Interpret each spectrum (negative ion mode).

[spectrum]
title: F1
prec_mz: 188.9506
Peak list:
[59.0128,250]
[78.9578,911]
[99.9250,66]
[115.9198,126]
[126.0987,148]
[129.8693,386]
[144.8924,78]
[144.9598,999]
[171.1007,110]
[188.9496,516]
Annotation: C7H3Cl2O2-; most likely C7H4Cl2O2 as [M-H]-. No structure assigned.
Peak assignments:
- m/z 78.9578 CClO2-
- m/z 144.9598 C6H3Cl2- (CO2 lost)
- m/z 188.9496 C7H3Cl2O2- precursor

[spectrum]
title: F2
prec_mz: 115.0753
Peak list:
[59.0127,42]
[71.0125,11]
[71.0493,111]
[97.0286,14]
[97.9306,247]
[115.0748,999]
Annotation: Precursor loses C4H8 to 59.0127. Fragments with one fitting formula: 59.0127 C2H3O2-.

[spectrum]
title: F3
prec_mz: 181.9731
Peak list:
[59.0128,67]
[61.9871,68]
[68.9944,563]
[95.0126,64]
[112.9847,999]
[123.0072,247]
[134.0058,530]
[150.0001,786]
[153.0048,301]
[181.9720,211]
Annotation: No confident match or formula.

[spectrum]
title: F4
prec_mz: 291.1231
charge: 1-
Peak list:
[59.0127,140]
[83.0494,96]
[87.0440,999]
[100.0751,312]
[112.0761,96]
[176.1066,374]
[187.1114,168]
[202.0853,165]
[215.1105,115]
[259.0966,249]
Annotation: C16H19O5-; most likely C16H20O5 as [M-H]-. No structure assigned.
Peak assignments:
- m/z 59.0127 C2H3O2-
- m/z 83.0494 C5H7O-
- m/z 87.0440 C4H7O2-
- m/z 187.1114 C13H15O-
- m/z 259.0966 C15H15O4- (CH4O lost)

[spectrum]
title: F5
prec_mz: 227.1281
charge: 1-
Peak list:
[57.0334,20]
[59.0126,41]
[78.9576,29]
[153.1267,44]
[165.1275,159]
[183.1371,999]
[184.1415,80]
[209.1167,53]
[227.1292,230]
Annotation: A weak lead: FA 12:2;O2, C12H20O4, [M-H]-.
Peak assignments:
- m/z 59.0126 C2H3O2-
- m/z 153.1267 C10H17O- (C2H2O3 lost)
- m/z 165.1275 C11H17O- (CH2O3 lost)
- m/z 183.1371 C11H19O2- (CO2 lost)
- m/z 209.1167 C12H17O3- (H2O lost)

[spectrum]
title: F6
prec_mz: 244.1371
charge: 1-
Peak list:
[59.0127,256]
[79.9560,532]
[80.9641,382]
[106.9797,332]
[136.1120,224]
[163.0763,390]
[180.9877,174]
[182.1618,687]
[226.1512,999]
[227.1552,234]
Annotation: Fragments with one fitting formula: 136.1120 C9H14N-, 59.0127 C2H3O2-.

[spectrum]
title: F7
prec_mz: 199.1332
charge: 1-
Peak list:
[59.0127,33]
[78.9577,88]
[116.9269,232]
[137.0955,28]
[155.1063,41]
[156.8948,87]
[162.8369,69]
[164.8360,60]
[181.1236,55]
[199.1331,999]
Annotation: Composition C11H19O3-; not identified further.

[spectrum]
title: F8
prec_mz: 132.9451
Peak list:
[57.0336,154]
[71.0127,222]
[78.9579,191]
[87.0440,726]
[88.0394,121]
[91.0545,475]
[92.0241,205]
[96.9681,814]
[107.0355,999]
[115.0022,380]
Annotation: Precursor loses HCl to 96.9681.

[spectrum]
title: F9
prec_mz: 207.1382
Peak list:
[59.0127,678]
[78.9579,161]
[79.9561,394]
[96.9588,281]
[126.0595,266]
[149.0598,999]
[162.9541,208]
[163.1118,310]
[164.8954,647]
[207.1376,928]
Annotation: C13H19O2-; most likely C13H20O2 as [M-H]-. No structure assigned.

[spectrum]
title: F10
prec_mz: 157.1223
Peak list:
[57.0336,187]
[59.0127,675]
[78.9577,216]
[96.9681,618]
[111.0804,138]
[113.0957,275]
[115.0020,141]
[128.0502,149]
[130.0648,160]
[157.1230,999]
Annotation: C9H17O2-; most likely C9H18O2 as [M-H]-. No structure assigned.

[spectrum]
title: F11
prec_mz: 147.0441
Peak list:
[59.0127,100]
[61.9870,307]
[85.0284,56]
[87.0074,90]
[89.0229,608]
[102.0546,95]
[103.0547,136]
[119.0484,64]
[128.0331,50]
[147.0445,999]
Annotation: Composition C9H7O2-; not identified further.

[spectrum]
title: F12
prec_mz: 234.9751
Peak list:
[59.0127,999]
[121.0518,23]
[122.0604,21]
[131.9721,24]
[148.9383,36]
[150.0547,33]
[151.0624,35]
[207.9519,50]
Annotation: Fragments with one fitting formula: 59.0127 C2H3O2-. Tentative formulas, best first: C6H4ClN2O6-, score 0.24; C3H9O8P2-, score 0.08.

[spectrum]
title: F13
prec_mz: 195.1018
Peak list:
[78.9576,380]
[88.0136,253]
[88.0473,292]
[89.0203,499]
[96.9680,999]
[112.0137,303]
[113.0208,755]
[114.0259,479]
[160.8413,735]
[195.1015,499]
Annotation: C11H15O3-; most likely C11H16O3 as [M-H]-. No structure assigned. Some main peaks are unassigned, so the spectrum may be mixed.

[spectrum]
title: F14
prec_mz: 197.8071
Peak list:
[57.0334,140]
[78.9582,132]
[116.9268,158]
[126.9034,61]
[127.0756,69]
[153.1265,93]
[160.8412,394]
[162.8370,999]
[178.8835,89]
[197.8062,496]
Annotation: Unknown.

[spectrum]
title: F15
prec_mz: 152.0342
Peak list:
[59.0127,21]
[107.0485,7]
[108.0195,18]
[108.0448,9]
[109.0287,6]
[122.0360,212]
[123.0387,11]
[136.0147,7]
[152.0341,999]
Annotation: C7H6NO3-; most likely C7H7NO3 as [M-H]-. No structure assigned.

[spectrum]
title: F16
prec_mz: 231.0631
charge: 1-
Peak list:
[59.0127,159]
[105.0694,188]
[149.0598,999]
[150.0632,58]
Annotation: C11H12NaO4-; most likely C10H12O2 as [M-H+HCOONa]-. No structure assigned. This ion alone may not settle the call.
Peak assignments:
- m/z 59.0127 C2H3O2-
- m/z 105.0694 C8H9-
- m/z 149.0598 C9H9O2- (C2H3NaO2 lost)

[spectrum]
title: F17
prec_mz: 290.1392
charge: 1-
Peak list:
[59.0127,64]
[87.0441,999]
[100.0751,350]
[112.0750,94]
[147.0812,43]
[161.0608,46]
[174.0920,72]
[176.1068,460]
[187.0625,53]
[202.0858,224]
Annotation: Tentative composition C16H20NO4-.
Peak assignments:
- m/z 59.0127 C2H3O2-
- m/z 87.0441 C4H7O2-
- m/z 100.0751 C5H10NO-
- m/z 112.0750 C6H10NO-
- m/z 176.1068 C11H14NO-
- m/z 202.0858 C12H12NO2- (C4H8O2 lost)

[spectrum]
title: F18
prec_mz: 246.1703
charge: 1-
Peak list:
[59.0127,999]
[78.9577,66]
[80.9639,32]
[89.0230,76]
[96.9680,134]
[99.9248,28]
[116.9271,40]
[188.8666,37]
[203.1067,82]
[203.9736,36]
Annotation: C12H24NO4-; most likely C12H25NO4 as [M-H]-. No structure assigned.
Peak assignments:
- m/z 59.0127 C2H3O2-
- m/z 89.0230 C3H5O3-

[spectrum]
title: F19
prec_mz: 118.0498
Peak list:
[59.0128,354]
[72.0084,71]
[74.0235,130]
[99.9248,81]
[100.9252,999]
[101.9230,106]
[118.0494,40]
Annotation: C4H8NO3-; most likely C4H9NO3 as [M-H]-. No structure assigned.

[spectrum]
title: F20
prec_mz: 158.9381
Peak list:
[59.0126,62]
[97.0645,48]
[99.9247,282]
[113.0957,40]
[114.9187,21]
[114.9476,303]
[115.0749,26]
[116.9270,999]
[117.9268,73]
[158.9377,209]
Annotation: Likely inorganic or metal-containing ion.

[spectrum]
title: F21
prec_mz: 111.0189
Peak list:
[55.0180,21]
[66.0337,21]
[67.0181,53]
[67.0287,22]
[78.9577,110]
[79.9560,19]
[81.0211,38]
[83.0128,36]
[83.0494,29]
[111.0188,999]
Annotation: C4H3N2O2-; most likely C4H4N2O2 as [M-H]-. No structure assigned.

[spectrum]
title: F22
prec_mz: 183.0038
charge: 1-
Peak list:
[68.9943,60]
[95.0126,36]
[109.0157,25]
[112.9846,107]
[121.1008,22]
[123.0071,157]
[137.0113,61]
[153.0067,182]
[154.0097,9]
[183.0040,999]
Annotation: Composition C6H3N2O5-; not identified further. A better scan would help confirm this.

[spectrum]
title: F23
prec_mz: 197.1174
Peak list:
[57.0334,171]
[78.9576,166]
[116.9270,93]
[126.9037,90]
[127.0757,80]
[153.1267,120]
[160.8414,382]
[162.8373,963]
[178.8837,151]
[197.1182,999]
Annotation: Precursor loses CO2 to 153.1267. Fragments with one fitting formula: 127.0757 C7H11O2-, 57.0334 C3H5O-.

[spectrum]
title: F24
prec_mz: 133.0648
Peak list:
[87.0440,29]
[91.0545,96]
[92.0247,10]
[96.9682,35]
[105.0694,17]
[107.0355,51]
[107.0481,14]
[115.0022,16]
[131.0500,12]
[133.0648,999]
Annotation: C9H9O-; most likely C9H10O as [M-H]-. No structure assigned.

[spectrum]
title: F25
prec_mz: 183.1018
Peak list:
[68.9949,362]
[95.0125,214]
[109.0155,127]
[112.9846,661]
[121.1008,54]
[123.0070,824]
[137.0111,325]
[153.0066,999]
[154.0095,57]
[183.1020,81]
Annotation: Fragments with one fitting formula: 121.1008 C9H13-, 95.0125 C5H3O2-.

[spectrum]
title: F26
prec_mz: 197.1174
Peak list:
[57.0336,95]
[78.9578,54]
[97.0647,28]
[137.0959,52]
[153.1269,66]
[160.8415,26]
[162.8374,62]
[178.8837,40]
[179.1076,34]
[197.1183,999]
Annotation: Precursor loses CO2 to 153.1269, C2H4O2 to 137.0959. Fragments with one fitting formula: 57.0336 C3H5O-.

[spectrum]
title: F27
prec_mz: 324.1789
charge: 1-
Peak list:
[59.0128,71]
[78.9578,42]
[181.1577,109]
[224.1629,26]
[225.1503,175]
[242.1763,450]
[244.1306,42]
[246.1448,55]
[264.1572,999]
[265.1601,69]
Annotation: Precursor loses C2H4O2 to 264.1572. Fragments with one fitting formula: 59.0128 C2H3O2-.

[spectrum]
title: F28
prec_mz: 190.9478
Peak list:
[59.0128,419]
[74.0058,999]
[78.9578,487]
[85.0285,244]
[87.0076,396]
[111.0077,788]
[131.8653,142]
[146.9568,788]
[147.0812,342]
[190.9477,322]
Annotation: Tentative composition C7H3Cl2O2-. The selected precursor is its M+2 isotope peak.

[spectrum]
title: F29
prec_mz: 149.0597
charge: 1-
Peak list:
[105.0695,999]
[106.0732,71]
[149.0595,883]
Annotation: C9H9O2-; most likely C9H10O2 as [M-H]-. No structure assigned. A better scan would help confirm this.
Peak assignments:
- m/z 105.0695 C8H9- (CO2 lost)
- m/z 149.0595 C9H9O2- precursor
Candidates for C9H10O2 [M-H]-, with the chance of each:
- Hydrocinnamic acid, O=C(O)CCc1ccccc1: 0.17
- 4-ethylbenzoic-acid, CCc1ccc(C(=O)O)cc1: 0.04
- 3-Methylphenylacetic acid, Cc1cccc(CC(=O)O)c1: 0.03
- none of these: 0.76

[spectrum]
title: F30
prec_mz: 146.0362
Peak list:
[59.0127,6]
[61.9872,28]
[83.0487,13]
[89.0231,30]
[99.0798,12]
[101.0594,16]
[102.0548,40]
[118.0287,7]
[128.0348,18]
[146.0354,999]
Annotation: No annotation.

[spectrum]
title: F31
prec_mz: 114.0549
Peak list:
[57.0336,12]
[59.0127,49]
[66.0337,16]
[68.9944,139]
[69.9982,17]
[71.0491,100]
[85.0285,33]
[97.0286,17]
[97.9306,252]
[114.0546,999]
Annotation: C5H8NO2-; most likely C5H9NO2 as [M-H]-. No structure assigned.

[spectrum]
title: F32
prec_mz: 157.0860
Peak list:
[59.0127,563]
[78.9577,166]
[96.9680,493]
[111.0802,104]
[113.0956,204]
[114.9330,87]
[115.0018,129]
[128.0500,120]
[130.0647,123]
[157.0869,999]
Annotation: Precursor loses CO2 to 113.0956, CH2O2 to 111.0802. Fragments with one fitting formula: 59.0127 C2H3O2-.

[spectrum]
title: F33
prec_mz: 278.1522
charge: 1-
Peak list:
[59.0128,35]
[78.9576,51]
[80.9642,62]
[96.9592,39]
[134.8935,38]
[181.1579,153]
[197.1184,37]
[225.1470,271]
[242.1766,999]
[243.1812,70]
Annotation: Composition C13H25ClNO3-; not identified further. This ion alone may not settle the call.

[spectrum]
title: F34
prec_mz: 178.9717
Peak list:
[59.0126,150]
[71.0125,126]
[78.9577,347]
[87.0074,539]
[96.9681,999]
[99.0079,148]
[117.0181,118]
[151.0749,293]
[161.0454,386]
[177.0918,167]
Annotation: Probably not a sample metabolite as such: salt cluster ion, C2H5O6PNa-.

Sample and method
Organism listed for the study: Rattus norvegicus
Instrument: Thermo Q Exactive HF-X Orbitrap
Method: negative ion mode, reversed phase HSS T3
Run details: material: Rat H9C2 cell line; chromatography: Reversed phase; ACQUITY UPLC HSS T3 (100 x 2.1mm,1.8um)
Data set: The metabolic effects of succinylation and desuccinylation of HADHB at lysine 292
